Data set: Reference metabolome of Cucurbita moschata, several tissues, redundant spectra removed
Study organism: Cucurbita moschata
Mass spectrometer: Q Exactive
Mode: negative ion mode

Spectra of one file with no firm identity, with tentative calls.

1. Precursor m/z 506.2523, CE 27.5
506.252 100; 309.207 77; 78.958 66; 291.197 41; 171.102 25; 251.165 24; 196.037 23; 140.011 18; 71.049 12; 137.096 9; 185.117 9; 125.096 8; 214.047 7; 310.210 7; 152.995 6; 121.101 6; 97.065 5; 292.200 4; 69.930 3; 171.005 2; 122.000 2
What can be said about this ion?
Ion formula C23H41NO9P-; adduct and structure open.

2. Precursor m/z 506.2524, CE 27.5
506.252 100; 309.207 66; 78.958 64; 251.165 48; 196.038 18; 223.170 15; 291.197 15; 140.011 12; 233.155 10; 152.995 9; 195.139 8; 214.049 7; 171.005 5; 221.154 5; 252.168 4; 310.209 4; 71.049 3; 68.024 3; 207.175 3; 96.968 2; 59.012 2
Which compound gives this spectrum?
A weak lead: LPE 18:3;O2, C23H42NO9P, [M-H]-. (p = 0.70)

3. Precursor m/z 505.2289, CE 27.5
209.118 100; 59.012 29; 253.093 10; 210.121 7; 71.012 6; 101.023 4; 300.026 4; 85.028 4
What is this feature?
Best ion formula, uncertain: C23H37O12-. The call may need more than this one scan.

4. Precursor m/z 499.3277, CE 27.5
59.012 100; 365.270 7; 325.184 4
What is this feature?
Best ion formula, uncertain: C27H47O8-.

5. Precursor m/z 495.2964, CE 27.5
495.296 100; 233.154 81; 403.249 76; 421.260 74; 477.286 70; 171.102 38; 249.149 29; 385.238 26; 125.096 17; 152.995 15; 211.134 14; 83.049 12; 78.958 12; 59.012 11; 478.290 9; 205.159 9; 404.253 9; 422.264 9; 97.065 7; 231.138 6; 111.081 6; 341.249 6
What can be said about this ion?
Ion formula C27H43O8-; adduct and structure open. (p = 0.98)

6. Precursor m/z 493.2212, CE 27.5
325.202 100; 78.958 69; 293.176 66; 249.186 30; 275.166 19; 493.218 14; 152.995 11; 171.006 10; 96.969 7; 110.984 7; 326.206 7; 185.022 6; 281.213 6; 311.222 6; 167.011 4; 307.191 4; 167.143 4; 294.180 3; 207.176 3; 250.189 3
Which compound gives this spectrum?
Peaks explained: 325.202 C18H29O5-, 293.176 C17H25O4-. Best ion formula, uncertain: C22H38O10P-. (p = 0.68)

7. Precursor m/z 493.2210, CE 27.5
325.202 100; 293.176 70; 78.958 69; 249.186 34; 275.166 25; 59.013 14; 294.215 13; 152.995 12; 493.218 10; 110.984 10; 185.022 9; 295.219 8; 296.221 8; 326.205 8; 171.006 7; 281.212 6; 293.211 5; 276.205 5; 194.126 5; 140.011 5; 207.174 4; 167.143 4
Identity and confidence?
Best ion formula, uncertain: C22H38O10P-. (p = 0.68)

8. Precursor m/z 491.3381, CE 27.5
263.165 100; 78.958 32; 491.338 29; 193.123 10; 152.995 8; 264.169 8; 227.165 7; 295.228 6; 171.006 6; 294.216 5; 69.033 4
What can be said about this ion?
Best ion formula, uncertain: C29H47O6-. (p = 0.79)
